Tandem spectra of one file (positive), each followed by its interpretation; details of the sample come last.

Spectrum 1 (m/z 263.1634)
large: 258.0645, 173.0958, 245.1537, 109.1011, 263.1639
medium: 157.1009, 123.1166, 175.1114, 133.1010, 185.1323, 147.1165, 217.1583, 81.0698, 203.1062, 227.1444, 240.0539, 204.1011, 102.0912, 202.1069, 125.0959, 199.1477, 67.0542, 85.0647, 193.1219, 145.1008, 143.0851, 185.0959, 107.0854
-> Composition C16H23O3+; not identified further. RT = 3.2 min.
Assigned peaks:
- m/z 67.0542 C5H7+ (C11H16O3 lost)
- m/z 81.0698 C6H9+ (C10H14O3 lost)
- m/z 85.0647 C5H9O+ (C11H14O2 lost)
- m/z 107.0854 C8H11+ (C8H12O3 lost)
- m/z 109.1011 C8H13+ (C8H10O3 lost)
- m/z 123.1166 C9H15+ (C7H8O3 lost)
- m/z 125.0959 C8H13O+ (C8H10O2 lost)
- m/z 133.1010 C10H13+ (C6H10O3 lost)
- m/z 143.0851 C11H11+ (C5H12O3 lost)
- m/z 145.1008 C11H13+ (C5H10O3 lost)
- m/z 147.1165 C11H15+ (C5H8O3 lost)
- m/z 157.1009 C12H13+ (C4H10O3 lost)
- m/z 173.0958 C12H13O+ (C4H10O2 lost)
- m/z 175.1114 C12H15O+ (C4H8O2 lost)
- m/z 185.0959 C13H13O+ (C3H10O2 lost)
- m/z 185.1323 C14H17+ (C2H6O3 lost)
- m/z 193.1219 C12H17O2+ (C4H6O lost)
- m/z 199.1477 C15H19+ (CH2O2 + H2O lost)
- m/z 203.1062 C13H15O2+ (C3H8O lost)
- m/z 217.1583 C15H21O+ (CH2O2 lost)
- m/z 245.1537 C16H21O2+ (H2O lost)
- m/z 263.1639 precursor

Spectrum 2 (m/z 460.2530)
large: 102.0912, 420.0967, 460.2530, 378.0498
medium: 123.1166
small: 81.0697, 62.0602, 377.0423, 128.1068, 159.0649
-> C22H38NO9+; most likely C22H37NO9 as [M+H]+. No structure assigned. A better scan would help confirm this. RT = 3.3 min.
Assigned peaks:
- m/z 62.0602 C2H8NO+
- m/z 81.0697 C6H9+
- m/z 102.0912 C5H12NO+
- m/z 123.1166 C9H15+
- m/z 128.1068 C7H14NO+
- m/z 159.0649 C7H11O4+
- m/z 460.2530 precursor
Candidates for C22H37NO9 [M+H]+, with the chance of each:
- COC(=O)CCC(=O)OCCOC(=O)CCC(=O)OCCN1C(C)(C)CC(O)CC1(C)C (in silico): 0.13
- other: 0.87

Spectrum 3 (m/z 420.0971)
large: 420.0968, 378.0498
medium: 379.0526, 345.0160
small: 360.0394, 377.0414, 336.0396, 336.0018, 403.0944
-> Likely iron adduct ion: FeC18H24N2O6+. RT = 3.3 min

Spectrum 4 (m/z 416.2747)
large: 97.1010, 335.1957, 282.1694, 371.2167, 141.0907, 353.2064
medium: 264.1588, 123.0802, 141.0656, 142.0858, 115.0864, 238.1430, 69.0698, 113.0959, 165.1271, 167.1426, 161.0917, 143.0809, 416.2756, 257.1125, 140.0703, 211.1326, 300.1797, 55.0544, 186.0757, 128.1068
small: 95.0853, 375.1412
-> Neutral losses: C2H7N to 371.2167. Ranked ion formulas (unconfirmed): C20H38N3O6+, score 0.53. Top candidate: [M+H]+ of C20H37N3O6. Under C20H38N3O6+: peaks explained: 371.2167 C18H31N2O6+, 353.2064 C18H29N2O5+, 335.1957 C18H27N2O4+, 300.1797 C15H26NO5+, 282.1694 C15H24NO4+, 257.1125 C11H17N2O5+, 238.1430 C13H20NO3+, 211.1326 C12H19O3+, 186.0757 C8H12NO4+, 167.1426 C11H19O+, 165.1271 C11H17O+, 161.0917 C6H13N2O3+, 143.0809 C6H11N2O2+, 142.0858 C7H12NO2+, 141.0907 C8H13O2+, 141.0656 C6H9N2O2+, 140.0703 C7H10NO2+, 128.1068 C7H14NO+, 123.0802 C8H11O+, 115.0864 C5H11N2O+, 113.0959 C7H13O+, 97.1010 C7H13+, 95.0853 C7H11+, 69.0698 C5H9+, 55.0544 C4H7+. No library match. RT = 3.2 min

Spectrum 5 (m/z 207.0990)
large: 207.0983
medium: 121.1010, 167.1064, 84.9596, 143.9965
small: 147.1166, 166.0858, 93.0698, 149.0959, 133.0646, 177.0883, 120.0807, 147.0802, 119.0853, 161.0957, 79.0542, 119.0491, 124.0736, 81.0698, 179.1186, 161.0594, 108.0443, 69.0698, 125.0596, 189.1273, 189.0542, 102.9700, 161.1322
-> Neutral losses: CH2O to 177.0883. By mass alone: 125.0596 C7H9O2+, 93.0698 C7H9+, 81.0698 C6H9+, 79.0542 C6H7+, 69.0698 C5H9+. No formula scored well. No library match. RT = 3.3 min

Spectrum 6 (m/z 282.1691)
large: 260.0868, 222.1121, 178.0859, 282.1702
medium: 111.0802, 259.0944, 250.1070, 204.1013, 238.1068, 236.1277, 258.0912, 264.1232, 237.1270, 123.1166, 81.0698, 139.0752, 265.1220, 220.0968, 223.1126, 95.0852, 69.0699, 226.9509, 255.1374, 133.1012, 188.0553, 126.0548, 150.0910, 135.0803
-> Composition C15H24NO4+; not identified further. A better scan would help confirm this. RT = 3.3 min.
Assigned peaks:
- m/z 69.0699 C5H9+
- m/z 81.0698 C6H9+
- m/z 95.0852 C7H11+ (C8H13NO4 lost)
- m/z 111.0802 C7H11O+ (C8H13NO3 lost)
- m/z 123.1166 C9H15+ (C6H9NO4 lost)
- m/z 133.1012 C10H13+ (C5H11NO4 lost)
- m/z 135.0803 C9H11O+ (C6H13NO3 lost)
- m/z 139.0752 C8H11O2+ (C7H13NO2 lost)
- m/z 150.0910 C9H12NO+ (C6H12O3 lost)
- m/z 178.0859 C10H12NO2+ (C5H12O2 lost)
- m/z 204.1013 C12H14NO2+ (C3H10O2 lost)
- m/z 220.0968 C12H14NO3+ (C3H10O lost)
- m/z 222.1121 C12H16NO3+ (C3H8O lost)
- m/z 236.1277 C13H18NO3+ (C2H6O lost)
- m/z 238.1068 C12H16NO4+ (C3H8 lost)
- m/z 282.1702 precursor

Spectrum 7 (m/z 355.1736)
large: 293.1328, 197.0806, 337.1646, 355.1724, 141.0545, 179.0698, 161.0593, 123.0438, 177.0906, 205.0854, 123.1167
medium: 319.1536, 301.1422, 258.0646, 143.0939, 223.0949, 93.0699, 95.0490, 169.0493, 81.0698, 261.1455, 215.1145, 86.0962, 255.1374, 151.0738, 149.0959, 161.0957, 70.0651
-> Neutral losses: 2 H2O to 319.1536, 3 H2O to 301.1422. By mass alone: 169.0493 C8H9O4+, 149.0959 C10H13O+, 141.0545 C7H9O3+, 123.1167 C9H15+, 123.0438 C7H7O2+, 95.0490 C6H7O+, 93.0699 C7H9+, 86.0962 C5H12N+, 81.0698 C6H9+, 70.0651 C4H8N+. No formula scored well. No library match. RT = 3.3 min

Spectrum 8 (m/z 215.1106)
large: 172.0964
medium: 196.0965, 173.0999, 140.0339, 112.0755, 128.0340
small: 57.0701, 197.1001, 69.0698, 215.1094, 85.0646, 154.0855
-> C10H16NO4+; most likely C10H15NO4 as [M+H]+. No structure assigned. What was isolated is the M+1 isotope of that ion. RT = 3.2 min

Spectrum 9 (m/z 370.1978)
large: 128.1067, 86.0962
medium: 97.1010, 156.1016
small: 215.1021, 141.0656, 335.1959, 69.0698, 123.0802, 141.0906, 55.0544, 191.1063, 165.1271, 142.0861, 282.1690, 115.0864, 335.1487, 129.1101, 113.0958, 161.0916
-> C17H28N3O6+; most likely C17H27N3O6 as [M+H]+. No structure assigned. RT = 3.2 min.
Assigned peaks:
- m/z 55.0544 C4H7+
- m/z 69.0698 C5H9+
- m/z 86.0962 C5H12N+
- m/z 97.1010 C7H13+
- m/z 113.0958 C7H13O+
- m/z 115.0864 C5H11N2O+
- m/z 123.0802 C8H11O+
- m/z 128.1067 C7H14NO+
- m/z 141.0656 C6H9N2O2+
- m/z 141.0906 C8H13O2+
- m/z 142.0861 C7H12NO2+
- m/z 156.1016 C8H14NO2+
- m/z 161.0916 C6H13N2O3+
- m/z 165.1271 C11H17O+
- m/z 191.1063 C12H15O2+ (C5H13N3O4 lost)
- m/z 215.1021 C9H15N2O4+ (C8H13NO2 lost)
- m/z 282.1690 C15H24NO4+ (C2H4N2O2 lost)

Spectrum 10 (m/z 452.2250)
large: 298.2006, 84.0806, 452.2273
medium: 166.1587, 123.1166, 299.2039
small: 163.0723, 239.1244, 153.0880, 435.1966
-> Tentatively COC(=O)CCC(=O)OCCN1C(C)(C)CC(OC(=O)CCC(=O)OC)CC1(C)C (C21H35NO8, [M+Na]+). RT = 3.3 min.
Assigned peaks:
- m/z 84.0806 C5H10N+
- m/z 123.1166 C9H15+
- m/z 153.0880 C7H14NaO2+
- m/z 163.0723 C8H12NaO2+
- m/z 166.1587 C11H20N+
- m/z 239.1244 C11H20NaO4+
- m/z 298.2006 C16H28NO4+ (C5H7NaO4 lost)
- m/z 435.1966 C21H32NaO8+ (NH3 lost)
- m/z 452.2273 precursor
Candidates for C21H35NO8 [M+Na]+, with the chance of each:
- COC(=O)CCC(=O)OCCN1C(C)(C)CC(OC(=O)CCC(=O)OC)CC1(C)C: 0.52
- other: 0.48

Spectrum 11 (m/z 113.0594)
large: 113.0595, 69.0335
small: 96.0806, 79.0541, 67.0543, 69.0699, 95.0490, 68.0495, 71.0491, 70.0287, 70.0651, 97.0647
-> Tentatively (Hydroxyethyl)methacrylate, C=C(C)C(=O)OCCO (C6H10O3, [M+H-H2O]+). RT = 3.3 min.
Assigned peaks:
- m/z 67.0543 C5H7+ (CH2O2 lost)
- m/z 69.0335 C4H5O+ (C2H4O lost)
- m/z 69.0699 C5H9+ (CO2 lost)
- m/z 71.0491 C4H7O+ (C2H2O lost)
- m/z 95.0490 C6H7O+ (H2O lost)
- m/z 113.0595 precursor
Candidates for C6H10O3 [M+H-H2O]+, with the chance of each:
- (Hydroxyethyl)methacrylate, C=C(C)C(=O)OCCO: 0.67
- other: 0.33

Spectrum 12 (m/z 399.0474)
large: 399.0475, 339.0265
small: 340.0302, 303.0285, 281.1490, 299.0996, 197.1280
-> C15H18Cl2N2NaO5+; most likely C15H18Cl2N2O5 as [M+Na]+. No structure assigned. Another ion of the same compound would help confirm this. RT = 3.3 min.
Assigned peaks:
- m/z 197.1280 C10H17N2O2+
- m/z 299.0996 C14H16N2NaO4+ (CH2Cl2O lost)
- m/z 303.0285 C12H13Cl2N2O3+ (C3H5NaO2 lost)
- m/z 339.0265 C13H14Cl2N2NaO3+ (C2H4O2 lost)
- m/z 399.0475 precursor

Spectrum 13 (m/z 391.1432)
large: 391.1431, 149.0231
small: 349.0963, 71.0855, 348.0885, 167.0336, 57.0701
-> Neutral losses: C3H6 to 349.0963. By mass alone: 71.0855 C5H11+, 57.0701 C4H9+. No formula scored well. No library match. RT = 3.3 min

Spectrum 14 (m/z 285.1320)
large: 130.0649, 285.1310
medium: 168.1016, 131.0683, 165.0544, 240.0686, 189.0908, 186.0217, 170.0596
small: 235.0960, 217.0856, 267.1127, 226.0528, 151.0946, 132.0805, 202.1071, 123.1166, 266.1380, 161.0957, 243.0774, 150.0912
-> Ion formula probably C14H21O6+. A better scan would help confirm this. Much of the strong signal is not assigned to this ion. RT = 3.2 min

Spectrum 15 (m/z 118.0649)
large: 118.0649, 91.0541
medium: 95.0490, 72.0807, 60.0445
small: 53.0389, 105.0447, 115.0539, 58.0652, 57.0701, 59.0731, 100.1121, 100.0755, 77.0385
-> Composition C8H8N+; not identified further. A better scan would help confirm this. RT = 3.3 min

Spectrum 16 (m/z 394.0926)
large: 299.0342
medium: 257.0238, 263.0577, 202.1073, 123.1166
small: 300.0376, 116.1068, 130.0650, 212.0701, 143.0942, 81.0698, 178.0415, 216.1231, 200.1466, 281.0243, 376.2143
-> C15H22Cl2N3O5+; most likely C15H18Cl2N2O5 as [M+NH4]+. No structure assigned. RT = 3.3 min.
Assigned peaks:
- m/z 81.0698 C6H9+
- m/z 116.1068 C6H14NO+
- m/z 123.1166 C9H15+
- m/z 130.0650 C9H8N+
- m/z 178.0415 C10H9ClN+
- m/z 202.1073 C9H16NO4+ (C6H6Cl2N2O lost)
- m/z 212.0701 C13H10NO2+ (C2H12Cl2N2O3 lost)
- m/z 216.1231 C10H18NO4+ (C5H4Cl2N2O lost)
- m/z 257.0238 C11H11Cl2N2O+ (C4H11NO4 lost)
- m/z 263.0577 C13H12ClN2O2+ (C2H10ClNO3 lost)
- m/z 281.0243 C13H11Cl2N2O+ (C2H11NO4 lost)
- m/z 299.0342 C13H13Cl2N2O2+ (C2H9NO3 lost)
Candidates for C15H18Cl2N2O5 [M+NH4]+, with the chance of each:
- CC(=O)Nc1ccc(C(O)C(COC(C)=O)NC(=O)C(Cl)Cl)cc1 (in silico): 0.20
- other: 0.80

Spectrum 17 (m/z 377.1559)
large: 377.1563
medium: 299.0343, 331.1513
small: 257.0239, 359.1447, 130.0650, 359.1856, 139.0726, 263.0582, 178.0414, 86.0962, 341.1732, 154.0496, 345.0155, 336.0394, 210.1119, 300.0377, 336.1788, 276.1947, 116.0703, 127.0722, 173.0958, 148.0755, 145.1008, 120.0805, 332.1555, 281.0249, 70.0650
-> Neutral losses: H2O to 359.1447, CH2O2 to 331.1513. By mass alone: 154.0496 C7H8NO3+, 145.1008 C11H13+, 130.0650 C9H8N+, 120.0805 C8H10N+, 116.0703 C5H10NO2+, 86.0962 C5H12N+, 70.0650 C4H8N+. No formula scored well. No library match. RT = 3.3 min

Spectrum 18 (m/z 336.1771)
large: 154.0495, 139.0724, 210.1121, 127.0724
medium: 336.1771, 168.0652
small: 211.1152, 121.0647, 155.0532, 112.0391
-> Ion formula probably C16H27NNaO5+. Another ion of the same compound would help confirm this. RT = 3.3 min.
Assigned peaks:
- m/z 112.0391 C5H6NO2+
- m/z 121.0647 C8H9O+
- m/z 127.0724 C5H12NaO2+
- m/z 139.0724 C6H12NaO2+ (C10H15NO3 lost)
- m/z 154.0495 C7H8NO3+ (C9H19NaO2 lost)
- m/z 168.0652 C8H10NO3+ (C8H17NaO2 lost)
- m/z 210.1121 C11H16NO3+ (C5H11NaO2 lost)
- m/z 336.1771 precursor

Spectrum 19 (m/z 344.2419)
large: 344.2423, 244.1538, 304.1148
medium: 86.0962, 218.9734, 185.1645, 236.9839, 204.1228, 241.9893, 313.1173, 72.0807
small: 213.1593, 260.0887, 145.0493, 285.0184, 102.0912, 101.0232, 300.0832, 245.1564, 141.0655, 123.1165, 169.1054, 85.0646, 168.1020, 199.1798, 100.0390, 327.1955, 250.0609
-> Composition C18H34NO5+; not identified further. A better scan would help confirm this. RT = 3.2 min

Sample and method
Organism: Alternaria
Mass spectrometer: Q Exactive
Sample metadata: method: C18 reverse phase, positive ESI, Q Exactive; time: 3 weeks; extract: ethyl acetate; material: fungal culture extract
Study: Chemical and Genetic Fungal Diversity
Keywords: LCMS, ALTERNARIA
